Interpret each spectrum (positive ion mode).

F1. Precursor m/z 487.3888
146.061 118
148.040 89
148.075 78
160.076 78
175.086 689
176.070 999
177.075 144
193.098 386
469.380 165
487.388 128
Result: Mass differences fit H2O to 469.380. Fragments: 469.380 C30H49N2O2+, 193.098 C10H13N2O2+, 176.070 C10H10NO2+, 175.086 C10H11N2O+. Best ion formula, uncertain: C30H51N2O3+. Estimated probability 0.60. RT = 564 s

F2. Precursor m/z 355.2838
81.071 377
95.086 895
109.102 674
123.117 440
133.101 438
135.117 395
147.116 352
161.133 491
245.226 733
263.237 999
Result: Peaks explained: 263.237 C18H31O+, 245.226 C18H29+, 109.102 C8H13+, 95.086 C7H11+. Likely formula C21H38O4 ([M+H]+, ion C21H39O4+). Estimated probability 0.95. RT = 489 s

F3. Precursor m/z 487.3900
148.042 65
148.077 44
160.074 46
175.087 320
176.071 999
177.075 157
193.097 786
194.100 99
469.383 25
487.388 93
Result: Main product ions: 193.097 C10H13N2O2+, 176.071 C10H10NO2+, 175.087 C10H11N2O+. Best ion formula, uncertain: C30H51N2O3+. Estimated probability 0.60. RT = 551 s

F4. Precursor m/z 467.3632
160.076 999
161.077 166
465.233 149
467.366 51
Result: Likely formula C30H46N2O2 ([M+H]+, ion C30H47N2O2+). Class: Indoles and derivatives. Estimated probability 0.81. RT = 523 s

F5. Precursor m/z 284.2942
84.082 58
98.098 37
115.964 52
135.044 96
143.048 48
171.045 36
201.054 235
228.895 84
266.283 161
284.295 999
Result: Mass differences fit H2O to 266.283. Best ion formula, uncertain: C18H38NO+. A better scan would help confirm this. RT = 586 s

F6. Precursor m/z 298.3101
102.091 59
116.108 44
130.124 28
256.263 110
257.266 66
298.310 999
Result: Mass differences fit C3H6 to 256.263. Fragment formulas: 256.263 C16H34NO+, 116.108 C6H14NO+, 102.091 C5H12NO+. [M+H]+ of C19H39NO; a weak lead is N-tetradecylpentanamide, CCCCCCCCCCCCCCNC(=O)CCCC or something close to it. Estimated probability 0.51. RT = 557 s.
Structure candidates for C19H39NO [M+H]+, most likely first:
Hexadecanoic acid propylamide, CCCCCCCCCCCCCCCC(=O)NCCC: 0.30
N-tetradecylpentanamide, CCCCCCCCCCCCCCNC(=O)CCCC: 0.20
Palmitoylisopropylamide, CCCCCCCCCCCCCCCC(=O)NC(C)C: 0.05
none of these: 0.45

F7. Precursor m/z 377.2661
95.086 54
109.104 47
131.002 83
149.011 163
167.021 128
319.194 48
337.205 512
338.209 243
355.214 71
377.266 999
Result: The ion is C21H38NaO4+. Another ion of the same compound would help confirm this. Some main peaks are unassigned, so the spectrum may be mixed. RT = 489 s

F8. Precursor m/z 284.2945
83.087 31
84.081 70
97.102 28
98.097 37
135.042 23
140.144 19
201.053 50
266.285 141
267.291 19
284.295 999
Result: Mass differences fit H2O to 266.285. Assigned ions: 266.285 C18H36N+, 98.097 C6H12N+, 84.081 C5H10N+. Likely formula C18H37NO ([M+H]+, ion C18H38NO+). Estimated probability 0.83. RT = 587 s

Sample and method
Source given for the study: food metagenome
MS platform: maXis
Preparation in this study: Standard ethanol extraction; C18 reversed-phase UHPLC; Bruker maXis Impact QTOF, positive polarity data-dependent LC-MS/MS.
Material: AA Kenyan coffee beans raw
Method: dilution 1x
Extract: ethanol
Data set: GFOP - Food - Plate16 fruit/veg
Tags: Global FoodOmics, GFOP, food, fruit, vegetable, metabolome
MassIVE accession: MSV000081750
